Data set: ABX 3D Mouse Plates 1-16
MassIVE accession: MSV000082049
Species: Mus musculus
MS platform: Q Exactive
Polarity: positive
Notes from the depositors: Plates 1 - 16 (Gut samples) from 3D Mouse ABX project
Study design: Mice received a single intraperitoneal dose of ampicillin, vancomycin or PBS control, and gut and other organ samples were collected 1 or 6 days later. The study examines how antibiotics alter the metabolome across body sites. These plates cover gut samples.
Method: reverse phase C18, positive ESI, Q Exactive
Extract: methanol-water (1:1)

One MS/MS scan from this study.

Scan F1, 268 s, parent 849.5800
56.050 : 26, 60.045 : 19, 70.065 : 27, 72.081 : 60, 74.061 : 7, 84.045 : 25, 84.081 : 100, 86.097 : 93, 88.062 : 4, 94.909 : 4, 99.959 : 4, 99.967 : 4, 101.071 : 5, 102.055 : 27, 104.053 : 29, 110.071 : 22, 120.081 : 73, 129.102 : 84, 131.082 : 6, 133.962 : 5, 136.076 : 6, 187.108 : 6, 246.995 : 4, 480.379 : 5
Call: Small ions: 136.076 C8H10NO+, 129.102 C6H13N2O+, 120.081 C8H10N+, 110.071 C5H8N3+, 102.055 C4H8NO2+, 86.097 C5H12N+, 84.081 C5H10N+, 84.045 C4H6NO+, 74.061 C3H8NO+, 72.081 C4H10N+, 70.065 C4H8N+, 60.045 C2H6NO+, 56.050 C3H6N+. No formula scored well. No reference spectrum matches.
